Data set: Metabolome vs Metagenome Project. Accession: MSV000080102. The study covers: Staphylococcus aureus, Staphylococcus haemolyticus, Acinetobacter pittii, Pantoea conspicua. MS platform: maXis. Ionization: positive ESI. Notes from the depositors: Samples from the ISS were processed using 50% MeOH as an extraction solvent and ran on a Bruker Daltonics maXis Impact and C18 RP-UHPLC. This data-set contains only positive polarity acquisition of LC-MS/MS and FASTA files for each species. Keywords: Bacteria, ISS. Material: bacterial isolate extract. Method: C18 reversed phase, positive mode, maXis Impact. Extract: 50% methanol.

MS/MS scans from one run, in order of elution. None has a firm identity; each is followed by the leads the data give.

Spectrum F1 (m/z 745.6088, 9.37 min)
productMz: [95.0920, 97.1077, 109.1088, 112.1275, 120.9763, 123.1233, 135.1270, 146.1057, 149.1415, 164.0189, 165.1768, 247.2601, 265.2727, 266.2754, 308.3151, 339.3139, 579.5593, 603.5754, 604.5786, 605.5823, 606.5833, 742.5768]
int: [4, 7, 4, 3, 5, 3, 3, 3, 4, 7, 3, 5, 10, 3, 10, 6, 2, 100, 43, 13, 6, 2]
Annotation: Tentative formulas, best first: C45H81N2O6+, score 0.09.

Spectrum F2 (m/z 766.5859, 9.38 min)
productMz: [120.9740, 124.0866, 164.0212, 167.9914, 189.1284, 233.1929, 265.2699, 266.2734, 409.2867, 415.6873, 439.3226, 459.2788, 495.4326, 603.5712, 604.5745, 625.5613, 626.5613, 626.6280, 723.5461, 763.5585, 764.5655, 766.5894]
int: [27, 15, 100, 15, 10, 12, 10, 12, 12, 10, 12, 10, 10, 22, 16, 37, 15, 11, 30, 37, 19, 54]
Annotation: Small ions: 124.0866 C6H10N3+.

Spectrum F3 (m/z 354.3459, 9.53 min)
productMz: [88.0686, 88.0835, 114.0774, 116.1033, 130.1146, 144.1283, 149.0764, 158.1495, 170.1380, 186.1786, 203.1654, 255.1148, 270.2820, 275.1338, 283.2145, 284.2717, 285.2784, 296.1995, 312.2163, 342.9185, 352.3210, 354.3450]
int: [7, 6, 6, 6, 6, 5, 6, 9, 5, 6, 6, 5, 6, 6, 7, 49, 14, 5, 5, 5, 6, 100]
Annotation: Unassigned.
